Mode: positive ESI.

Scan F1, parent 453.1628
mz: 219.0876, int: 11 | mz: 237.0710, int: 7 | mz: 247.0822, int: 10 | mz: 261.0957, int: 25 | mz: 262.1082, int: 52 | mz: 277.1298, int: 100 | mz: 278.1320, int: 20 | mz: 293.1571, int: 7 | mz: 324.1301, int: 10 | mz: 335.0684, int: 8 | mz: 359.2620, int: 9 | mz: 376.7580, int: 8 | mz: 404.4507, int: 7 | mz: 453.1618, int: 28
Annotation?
Likely formula C19H24N4O9 ([M+H]+, ion C19H25N4O9+). This scan alone may not settle the call. Retention 0.8 min.
Fragment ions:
  261.0957 C11H17O7+ (loss of C8H8N4O2)
  262.1082 C14H16NO4+ (loss of C5H9N3O5)
  277.1298 C13H17N4O3+ (loss of C6H8O6)
  335.0684 C18H11N2O5+ (loss of CH14N2O4)
  453.1618 precursor

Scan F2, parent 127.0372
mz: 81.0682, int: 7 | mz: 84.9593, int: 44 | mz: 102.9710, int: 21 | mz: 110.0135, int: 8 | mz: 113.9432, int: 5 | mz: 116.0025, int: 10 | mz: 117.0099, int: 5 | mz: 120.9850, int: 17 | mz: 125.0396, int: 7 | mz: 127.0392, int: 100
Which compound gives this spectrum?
Reads as inorganic or metal-containing ion. Retention 0.8 min.

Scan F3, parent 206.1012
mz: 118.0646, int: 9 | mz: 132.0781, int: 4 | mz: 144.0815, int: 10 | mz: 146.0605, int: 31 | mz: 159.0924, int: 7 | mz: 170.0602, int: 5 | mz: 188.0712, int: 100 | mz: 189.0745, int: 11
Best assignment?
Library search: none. No formula scored well. By mass alone: 144.0815 C10H10N+, 118.0646 C8H8N+. Retention 0.9 min.

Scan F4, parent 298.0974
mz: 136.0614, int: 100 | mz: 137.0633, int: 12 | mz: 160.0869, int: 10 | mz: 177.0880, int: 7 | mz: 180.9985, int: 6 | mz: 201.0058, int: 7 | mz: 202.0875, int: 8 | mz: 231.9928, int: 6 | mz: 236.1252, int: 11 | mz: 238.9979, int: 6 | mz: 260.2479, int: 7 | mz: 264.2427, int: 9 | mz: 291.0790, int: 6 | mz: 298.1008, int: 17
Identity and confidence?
Likely formula C11H15N5O3S ([M+H]+, ion C11H16N5O3S+). Retention 1.1 min.
Fragment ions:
  136.0614 C5H6N5+ (loss of C6H10O3S)
  160.0869 C9H10N3+ (loss of C2H6N2O3S)
  201.0058 C5H5N4O3S+ (loss of C6H11N)

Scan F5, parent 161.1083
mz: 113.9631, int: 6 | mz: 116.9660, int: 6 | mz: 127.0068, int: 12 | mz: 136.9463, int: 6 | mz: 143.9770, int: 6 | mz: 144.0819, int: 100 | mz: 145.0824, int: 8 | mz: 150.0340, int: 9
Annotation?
Likely formula C10H12N2 ([M+H]+, ion C10H13N2+). Class: Indoles and derivatives. This scan alone may not settle the call. Retention 1.2 min.
Chance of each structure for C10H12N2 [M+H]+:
  Tryptamine, NCCc1c[nH]c2ccccc12 0.31
  1-(1H-indol-3-yl)ethanamine, CC(N)c1c[nH]c2ccccc12 0.03
  something else 0.66
Fragment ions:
  144.0819 C10H10N+ (loss of NH3)

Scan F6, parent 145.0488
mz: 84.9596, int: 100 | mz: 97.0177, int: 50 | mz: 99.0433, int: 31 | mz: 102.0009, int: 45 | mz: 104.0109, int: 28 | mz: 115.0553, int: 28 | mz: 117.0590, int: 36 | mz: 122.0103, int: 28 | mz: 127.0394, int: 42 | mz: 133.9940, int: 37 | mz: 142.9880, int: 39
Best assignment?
Tentative composition C6H9O4+. Retention 1.3 min.

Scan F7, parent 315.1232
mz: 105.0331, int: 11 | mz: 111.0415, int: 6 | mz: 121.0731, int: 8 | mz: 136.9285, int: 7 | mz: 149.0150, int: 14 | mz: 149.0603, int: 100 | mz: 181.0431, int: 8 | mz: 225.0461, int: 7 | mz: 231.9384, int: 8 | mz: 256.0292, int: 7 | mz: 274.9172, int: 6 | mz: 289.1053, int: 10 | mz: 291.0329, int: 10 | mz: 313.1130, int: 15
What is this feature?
Likely formula C18H18O5 ([M+H]+, ion C18H19O5+). Retention 1.3 min.
Chance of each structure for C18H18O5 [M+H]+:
  Diethylene glycol dibenzoate, O=C(OCCOCCOC(=O)c1ccccc1)c1ccccc1 0.44
  something else 0.56
Fragment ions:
  105.0331 C7H5O+
  149.0603 C9H9O2+ (loss of C9H10O3)
  289.1053 C16H17O5+ (loss of C2H2)

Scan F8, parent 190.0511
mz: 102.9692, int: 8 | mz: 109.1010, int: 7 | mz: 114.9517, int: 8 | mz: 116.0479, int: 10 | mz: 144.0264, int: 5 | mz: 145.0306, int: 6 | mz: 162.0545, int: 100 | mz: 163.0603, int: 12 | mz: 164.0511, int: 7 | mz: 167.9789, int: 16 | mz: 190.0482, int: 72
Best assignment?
Likely formula C10H7NO3 ([M+H]+, ion C10H8NO3+). This scan alone may not settle the call. Retention 1.4 min.
Chance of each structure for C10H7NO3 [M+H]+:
  Kynurenic acid, O=C(O)c1cc(=O)c2ccccc2[nH]1 0.20
  8-hydroxy-2-quinolinecarboxylic acid, O=C(O)c1ccc2cccc(O)c2n1 0.05
  something else 0.75
Fragment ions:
  162.0545 C9H8NO2+ (loss of CO)
  190.0482 precursor

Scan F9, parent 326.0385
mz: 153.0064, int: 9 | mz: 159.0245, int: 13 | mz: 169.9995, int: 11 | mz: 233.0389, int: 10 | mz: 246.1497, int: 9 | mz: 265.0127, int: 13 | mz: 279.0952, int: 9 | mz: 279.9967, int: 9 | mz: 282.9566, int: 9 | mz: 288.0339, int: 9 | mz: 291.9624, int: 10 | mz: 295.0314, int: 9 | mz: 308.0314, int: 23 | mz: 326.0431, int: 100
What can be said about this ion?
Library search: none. No formula scored well. Neutral losses: C2H6O to 279.9967. Retention 1.5 min.

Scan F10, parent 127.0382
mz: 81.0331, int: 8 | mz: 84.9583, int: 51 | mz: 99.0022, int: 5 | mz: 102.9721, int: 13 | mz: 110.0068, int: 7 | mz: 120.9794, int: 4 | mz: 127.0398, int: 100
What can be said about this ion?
Reads as inorganic or metal-containing ion. Retention 1.5 min.

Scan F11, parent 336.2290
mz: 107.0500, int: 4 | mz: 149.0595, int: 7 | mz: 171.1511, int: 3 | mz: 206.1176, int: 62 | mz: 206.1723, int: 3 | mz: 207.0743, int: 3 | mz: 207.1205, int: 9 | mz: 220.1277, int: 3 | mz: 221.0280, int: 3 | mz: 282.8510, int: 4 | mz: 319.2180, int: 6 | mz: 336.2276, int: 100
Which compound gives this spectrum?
Likely formula C18H29N3O3 ([M+H]+, ion C18H30N3O3+). This scan alone may not settle the call. Retention 1.5 min.
Chance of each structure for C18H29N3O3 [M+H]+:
  CC(=O)NCCCCNCCCNC(=O)CCc1ccc(O)cc1 (in silico) 0.20
  something else 0.80
Fragment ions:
  107.0500 C7H7O+
  149.0595 C9H9O2+ (loss of C9H21N3O)
  206.1176 C12H16NO2+ (loss of C6H14N2O)
  336.2276 precursor

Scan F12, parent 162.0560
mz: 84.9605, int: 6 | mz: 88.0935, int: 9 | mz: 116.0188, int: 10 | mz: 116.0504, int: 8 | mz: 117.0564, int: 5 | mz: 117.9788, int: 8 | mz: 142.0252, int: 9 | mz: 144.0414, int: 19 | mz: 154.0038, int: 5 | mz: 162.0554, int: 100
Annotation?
The ion is C9H8NO2+. May be an in-source fragment. Retention 1.5 min.

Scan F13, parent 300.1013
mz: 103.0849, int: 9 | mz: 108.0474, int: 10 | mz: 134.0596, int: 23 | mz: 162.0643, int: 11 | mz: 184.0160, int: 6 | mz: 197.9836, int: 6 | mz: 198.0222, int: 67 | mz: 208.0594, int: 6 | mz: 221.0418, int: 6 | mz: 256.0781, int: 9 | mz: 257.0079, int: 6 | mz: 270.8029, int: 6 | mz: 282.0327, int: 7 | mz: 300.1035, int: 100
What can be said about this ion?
Tentative composition C12H18N3O4S+. This scan alone may not settle the call. Retention 1.6 min.
Chance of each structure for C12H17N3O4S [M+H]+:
  Imipenem, CC(O)C1C(=O)N2C(C(=O)O)=C(SCCNC=N)CC12 0.21
  something else 0.79
Fragment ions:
  108.0474 C3H10NOS+ (loss of C9H8N2O3)
  134.0596 C8H8NO+ (loss of C4H10N2O3S)
  184.0160 C6H6N3O2S+ (loss of C6H12O2)
  198.0222 C8H8NO3S+ (loss of C4H10N2O)
  208.0594 C10H10NO4+ (loss of C2H8N2S)
  300.1035 precursor

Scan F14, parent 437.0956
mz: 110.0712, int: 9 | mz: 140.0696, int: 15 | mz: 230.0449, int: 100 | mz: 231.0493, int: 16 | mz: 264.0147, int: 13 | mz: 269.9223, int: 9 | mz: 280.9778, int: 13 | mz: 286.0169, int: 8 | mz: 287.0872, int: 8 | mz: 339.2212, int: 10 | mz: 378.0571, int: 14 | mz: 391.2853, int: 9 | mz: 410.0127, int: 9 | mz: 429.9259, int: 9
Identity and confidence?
Tentative composition C20H18N2NaO8+. This scan alone may not settle the call. Retention 1.6 min.
Fragment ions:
  140.0696 C7H10NO2+
  230.0449 C12H8NO4+
  264.0147 C11H6NO7+ (loss of C9H12NNaO)
  378.0571 C18H13NNaO7+ (loss of C2H5NO)

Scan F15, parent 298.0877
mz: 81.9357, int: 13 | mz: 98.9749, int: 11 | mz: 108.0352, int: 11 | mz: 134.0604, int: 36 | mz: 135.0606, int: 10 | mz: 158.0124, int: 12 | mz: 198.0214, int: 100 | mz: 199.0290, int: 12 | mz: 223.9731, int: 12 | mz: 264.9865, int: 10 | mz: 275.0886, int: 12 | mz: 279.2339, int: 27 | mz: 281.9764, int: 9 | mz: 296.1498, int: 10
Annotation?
Likely formula C12H15N3O4S ([M+H]+, ion C12H16N3O4S+). This scan alone may not settle the call. Retention 1.7 min.
Fragment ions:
  98.9749 H3O4S+ (loss of C12H13N3)
  134.0604 C8H8NO+ (loss of C4H8N2O3S)
  198.0214 C8H8NO3S+ (loss of C4H8N2O)

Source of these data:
Species: Homo sapiens
Instrument: impact
Material: feces
Extract: ethanol-water (9:1)
Clinical group: healthy
Method: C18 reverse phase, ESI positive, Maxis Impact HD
Time: day 2
Dataset: Malawi Legume Study
Repository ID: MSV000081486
